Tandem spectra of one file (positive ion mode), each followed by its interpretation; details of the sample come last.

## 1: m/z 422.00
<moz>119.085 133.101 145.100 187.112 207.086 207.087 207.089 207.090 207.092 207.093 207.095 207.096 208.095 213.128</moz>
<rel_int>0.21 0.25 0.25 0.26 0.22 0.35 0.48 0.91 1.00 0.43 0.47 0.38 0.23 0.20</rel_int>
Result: Not annotated. Eluted at 731 s.

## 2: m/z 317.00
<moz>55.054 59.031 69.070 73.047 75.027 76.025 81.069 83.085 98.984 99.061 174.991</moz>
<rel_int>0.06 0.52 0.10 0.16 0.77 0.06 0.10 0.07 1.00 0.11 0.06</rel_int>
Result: Small ions: 83.085 C6H11+, 69.070 C5H9+, 55.054 C4H7+. Eluted at 1116 s.

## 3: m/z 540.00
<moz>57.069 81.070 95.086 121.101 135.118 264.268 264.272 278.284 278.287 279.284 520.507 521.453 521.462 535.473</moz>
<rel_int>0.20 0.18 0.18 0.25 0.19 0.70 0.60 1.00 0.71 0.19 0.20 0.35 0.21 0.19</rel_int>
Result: Small ions: 95.086 C7H11+, 81.070 C6H9+, 57.069 C4H9+. Eluted at 1088 s.

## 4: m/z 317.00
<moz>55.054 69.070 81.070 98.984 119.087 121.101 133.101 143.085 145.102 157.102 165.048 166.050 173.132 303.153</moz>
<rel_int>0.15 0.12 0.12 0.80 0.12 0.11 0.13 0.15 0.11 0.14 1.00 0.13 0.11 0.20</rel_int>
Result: Small ions: 81.070 C6H9+, 69.070 C5H9+, 55.054 C4H7+. Eluted at 745 s.

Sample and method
Study organism: Water
Study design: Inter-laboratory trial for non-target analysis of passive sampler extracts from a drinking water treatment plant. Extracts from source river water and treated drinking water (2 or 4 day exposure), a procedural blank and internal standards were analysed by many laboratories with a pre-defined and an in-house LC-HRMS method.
Run details: method: in-house method, reversed-phase LC-HRMS; material: river water passive sampler extract
Tags: Network
